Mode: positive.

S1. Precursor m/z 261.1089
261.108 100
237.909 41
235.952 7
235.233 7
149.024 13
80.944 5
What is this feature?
Likely inorganic or metal-containing ion. This scan alone may not settle the call. RT = 514 s

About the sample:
Organism or sample type: Homo sapiens
Instrument: Q Exactive
Preparation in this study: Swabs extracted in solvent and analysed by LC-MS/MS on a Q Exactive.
Material: skin swab
Area: left
Title: MS Group 3 through 3
Tags: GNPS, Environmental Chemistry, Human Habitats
